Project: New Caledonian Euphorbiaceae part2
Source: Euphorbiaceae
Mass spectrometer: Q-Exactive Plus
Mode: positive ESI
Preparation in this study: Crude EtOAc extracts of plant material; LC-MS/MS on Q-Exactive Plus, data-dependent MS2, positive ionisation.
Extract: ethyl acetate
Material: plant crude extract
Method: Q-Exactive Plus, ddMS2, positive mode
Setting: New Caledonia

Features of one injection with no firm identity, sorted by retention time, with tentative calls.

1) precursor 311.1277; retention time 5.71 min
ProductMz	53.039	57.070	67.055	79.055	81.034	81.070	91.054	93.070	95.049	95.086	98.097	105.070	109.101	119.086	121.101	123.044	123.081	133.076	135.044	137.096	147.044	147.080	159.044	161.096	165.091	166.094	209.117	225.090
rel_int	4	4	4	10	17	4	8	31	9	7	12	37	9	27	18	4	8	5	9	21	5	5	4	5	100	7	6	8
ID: Fragments with one fitting formula: 137.096 C9H13O+, 123.081 C8H11O+, 121.101 C9H13+, 119.086 C9H11+, 109.101 C8H13+, 105.070 C8H9+, 98.097 C6H12N+, 95.086 C7H11+, 95.049 C6H7O+, 93.070 C7H9+, 91.054 C7H7+, 81.034 C5H5O+, 79.055 C6H7+.

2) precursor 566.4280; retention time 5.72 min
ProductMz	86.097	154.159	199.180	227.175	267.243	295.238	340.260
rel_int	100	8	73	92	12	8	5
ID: Fragments with one fitting formula: 86.097 C5H12N+.

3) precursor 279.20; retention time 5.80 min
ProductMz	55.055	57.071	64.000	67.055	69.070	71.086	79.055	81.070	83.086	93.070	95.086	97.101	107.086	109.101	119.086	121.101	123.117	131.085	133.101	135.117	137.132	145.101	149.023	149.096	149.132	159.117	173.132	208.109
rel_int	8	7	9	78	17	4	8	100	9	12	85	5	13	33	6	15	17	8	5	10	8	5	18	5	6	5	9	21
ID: Fragments with one fitting formula: 79.055 C6H7+, 69.070 C5H9+, 67.055 C5H7+, 57.071 C4H9+, 55.055 C4H7+.

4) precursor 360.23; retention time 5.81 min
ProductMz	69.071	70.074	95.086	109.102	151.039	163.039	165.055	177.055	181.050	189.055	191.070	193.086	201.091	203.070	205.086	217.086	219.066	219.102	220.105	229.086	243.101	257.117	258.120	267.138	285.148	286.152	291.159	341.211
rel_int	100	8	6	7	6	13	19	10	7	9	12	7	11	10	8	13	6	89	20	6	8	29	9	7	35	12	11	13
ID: Reads as calcium adduct ion (CaC16H36N2O4+). Estimated probability 0.52.

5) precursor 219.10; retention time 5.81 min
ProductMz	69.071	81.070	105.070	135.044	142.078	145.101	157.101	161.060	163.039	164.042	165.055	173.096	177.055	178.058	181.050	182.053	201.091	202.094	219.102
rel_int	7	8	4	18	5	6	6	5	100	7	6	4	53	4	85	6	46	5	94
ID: Fragments with one fitting formula: 157.101 C12H13+, 145.101 C11H13+, 81.070 C6H9+, 69.071 C5H9+.

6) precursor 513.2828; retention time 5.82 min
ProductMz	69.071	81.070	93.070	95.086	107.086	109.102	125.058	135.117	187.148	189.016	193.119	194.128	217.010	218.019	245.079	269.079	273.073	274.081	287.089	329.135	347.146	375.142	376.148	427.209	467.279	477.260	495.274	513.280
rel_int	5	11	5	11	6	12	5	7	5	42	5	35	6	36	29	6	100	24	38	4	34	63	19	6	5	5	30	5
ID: Fragments with one fitting formula: 135.117 C10H15+, 109.102 C8H13+, 107.086 C8H11+, 95.086 C7H11+, 81.070 C6H9+.

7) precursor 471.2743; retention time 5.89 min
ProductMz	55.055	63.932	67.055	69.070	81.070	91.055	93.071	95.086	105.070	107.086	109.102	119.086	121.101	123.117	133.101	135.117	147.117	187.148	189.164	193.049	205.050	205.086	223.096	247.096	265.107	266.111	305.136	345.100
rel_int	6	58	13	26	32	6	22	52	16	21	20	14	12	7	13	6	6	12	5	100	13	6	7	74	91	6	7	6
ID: Fragments with one fitting formula: 147.117 C11H15+, 135.117 C10H15+, 133.101 C10H13+, 123.117 C9H15+, 121.101 C9H13+, 119.086 C9H11+, 109.102 C8H13+, 107.086 C8H11+, 105.070 C8H9+, 95.086 C7H11+, 93.071 C7H9+, 91.055 C7H7+, 81.070 C6H9+, 69.070 C5H9+, 67.055 C5H7+, 55.055 C4H7+.

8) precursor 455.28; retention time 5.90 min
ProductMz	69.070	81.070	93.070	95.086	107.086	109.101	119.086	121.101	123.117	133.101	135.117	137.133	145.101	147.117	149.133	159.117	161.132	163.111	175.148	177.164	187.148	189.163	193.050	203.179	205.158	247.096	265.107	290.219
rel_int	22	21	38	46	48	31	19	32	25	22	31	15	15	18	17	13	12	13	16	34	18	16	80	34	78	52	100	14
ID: Fragments with one fitting formula: 159.117 C12H15+, 149.133 C11H17+, 147.117 C11H15+, 137.133 C10H17+, 135.117 C10H15+, 133.101 C10H13+, 123.117 C9H15+, 121.101 C9H13+, 119.086 C9H11+, 109.101 C8H13+, 107.086 C8H11+, 95.086 C7H11+, 93.070 C7H9+, 81.070 C6H9+, 69.070 C5H9+.

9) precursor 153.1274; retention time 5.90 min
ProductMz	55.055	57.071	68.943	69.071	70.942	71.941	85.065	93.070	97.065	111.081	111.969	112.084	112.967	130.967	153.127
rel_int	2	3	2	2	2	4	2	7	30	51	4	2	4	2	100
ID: Fragments with one fitting formula: 111.081 C7H11O+, 97.065 C6H9O+, 93.070 C7H9+.

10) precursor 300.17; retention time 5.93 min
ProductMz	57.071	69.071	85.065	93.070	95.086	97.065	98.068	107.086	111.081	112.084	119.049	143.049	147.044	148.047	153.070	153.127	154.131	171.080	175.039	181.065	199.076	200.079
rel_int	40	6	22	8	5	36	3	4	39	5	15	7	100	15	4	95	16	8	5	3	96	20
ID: Fragments with one fitting formula: 153.127 C10H17O+, 111.081 C7H11O+, 97.065 C6H9O+, 93.070 C7H9+, 85.065 C5H9O+, 69.071 C5H9+.

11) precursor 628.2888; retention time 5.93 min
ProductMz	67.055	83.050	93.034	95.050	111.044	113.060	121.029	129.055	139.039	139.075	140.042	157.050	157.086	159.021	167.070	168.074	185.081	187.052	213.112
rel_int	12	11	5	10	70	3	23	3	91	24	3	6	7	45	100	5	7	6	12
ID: Fragments with one fitting formula: 157.086 C8H13O3+, 139.039 C7H7O3+, 111.044 C6H7O2+, 95.050 C6H7O+, 83.050 C5H7O+, 67.055 C5H7+.

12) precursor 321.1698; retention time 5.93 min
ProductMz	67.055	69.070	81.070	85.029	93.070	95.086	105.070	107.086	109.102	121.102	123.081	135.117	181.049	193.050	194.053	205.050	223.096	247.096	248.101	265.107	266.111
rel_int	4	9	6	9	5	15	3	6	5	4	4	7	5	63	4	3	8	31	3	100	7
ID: Fragments with one fitting formula: 135.117 C10H15+, 107.086 C8H11+, 95.086 C7H11+, 93.070 C7H9+, 85.029 C4H5O2+, 81.070 C6H9+, 69.070 C5H9+.

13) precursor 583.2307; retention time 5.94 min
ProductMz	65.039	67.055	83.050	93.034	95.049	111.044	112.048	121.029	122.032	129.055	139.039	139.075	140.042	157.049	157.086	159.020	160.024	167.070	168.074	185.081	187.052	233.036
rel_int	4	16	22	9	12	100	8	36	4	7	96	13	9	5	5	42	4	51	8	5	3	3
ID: Fragments with one fitting formula: 139.039 C7H7O3+, 129.055 C6H9O3+, 111.044 C6H7O2+, 95.049 C6H7O+, 93.034 C6H5O+, 83.050 C5H7O+, 67.055 C5H7+.

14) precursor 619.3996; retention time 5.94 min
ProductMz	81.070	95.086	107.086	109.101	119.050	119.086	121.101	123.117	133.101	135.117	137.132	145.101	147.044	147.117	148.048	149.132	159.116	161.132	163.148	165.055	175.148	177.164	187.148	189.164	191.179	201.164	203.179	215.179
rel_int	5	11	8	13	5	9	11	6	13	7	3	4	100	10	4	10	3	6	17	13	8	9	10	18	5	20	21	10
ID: Fragments with one fitting formula: 163.148 C12H19+, 161.132 C12H17+, 149.132 C11H17+, 147.117 C11H15+, 135.117 C10H15+, 133.101 C10H13+, 123.117 C9H15+, 121.101 C9H13+, 119.086 C9H11+, 109.101 C8H13+, 107.086 C8H11+, 95.086 C7H11+.

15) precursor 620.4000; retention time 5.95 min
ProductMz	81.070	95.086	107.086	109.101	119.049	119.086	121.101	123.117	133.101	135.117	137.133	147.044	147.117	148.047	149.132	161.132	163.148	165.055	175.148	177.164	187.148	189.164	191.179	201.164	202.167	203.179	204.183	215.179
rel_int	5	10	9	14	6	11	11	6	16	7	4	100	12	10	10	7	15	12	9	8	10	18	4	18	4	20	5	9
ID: Fragments with one fitting formula: 163.148 C12H19+, 161.132 C12H17+, 149.132 C11H17+, 147.117 C11H15+, 135.117 C10H15+, 133.101 C10H13+, 123.117 C9H15+, 121.101 C9H13+, 119.086 C9H11+, 109.101 C8H13+, 107.086 C8H11+, 95.086 C7H11+.

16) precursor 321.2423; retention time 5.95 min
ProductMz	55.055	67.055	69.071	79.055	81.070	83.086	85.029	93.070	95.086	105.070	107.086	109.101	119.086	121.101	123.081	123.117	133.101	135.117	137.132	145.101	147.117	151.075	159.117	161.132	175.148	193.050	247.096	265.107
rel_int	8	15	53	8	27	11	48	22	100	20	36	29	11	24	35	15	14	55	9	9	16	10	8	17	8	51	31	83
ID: Fragments with one fitting formula: 161.132 C12H17+, 159.117 C12H15+, 147.117 C11H15+, 145.101 C11H13+, 137.132 C10H17+, 135.117 C10H15+, 123.117 C9H15+, 123.081 C8H11O+, 121.101 C9H13+, 119.086 C9H11+, 109.101 C8H13+, 107.086 C8H11+, 105.070 C8H9+, 95.086 C7H11+, 93.070 C7H9+, 85.029 C4H5O2+, 83.086 C6H11+, 81.070 C6H9+, 79.055 C6H7+, 69.071 C5H9+, 67.055 C5H7+, 55.055 C4H7+.

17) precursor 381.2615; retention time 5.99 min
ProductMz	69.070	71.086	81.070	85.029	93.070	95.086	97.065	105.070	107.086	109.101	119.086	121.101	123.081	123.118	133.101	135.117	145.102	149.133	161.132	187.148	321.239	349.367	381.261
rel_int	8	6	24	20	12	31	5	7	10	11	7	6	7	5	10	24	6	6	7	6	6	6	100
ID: Fragments with one fitting formula: 149.133 C11H17+, 145.102 C11H13+, 135.117 C10H15+, 133.101 C10H13+, 123.118 C9H15+, 123.081 C8H11O+, 121.101 C9H13+, 119.086 C9H11+, 109.101 C8H13+, 107.086 C8H11+, 105.070 C8H9+, 97.065 C6H9O+, 95.086 C7H11+, 93.070 C7H9+, 85.029 C4H5O2+, 81.070 C6H9+, 71.086 C5H11+, 69.070 C5H9+.

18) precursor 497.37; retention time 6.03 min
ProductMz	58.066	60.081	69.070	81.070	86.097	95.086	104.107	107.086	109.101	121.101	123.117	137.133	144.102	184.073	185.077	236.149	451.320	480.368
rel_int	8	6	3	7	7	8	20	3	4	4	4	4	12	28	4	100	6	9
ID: Fragments with one fitting formula: 144.102 C7H14NO2+, 104.107 C5H14NO+, 95.086 C7H11+, 86.097 C5H12N+, 81.070 C6H9+, 60.081 C3H10N+, 58.066 C3H8N+.

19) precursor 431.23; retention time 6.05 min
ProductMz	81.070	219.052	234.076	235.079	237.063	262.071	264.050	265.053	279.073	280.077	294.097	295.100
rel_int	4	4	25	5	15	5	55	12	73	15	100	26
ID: Not annotated.
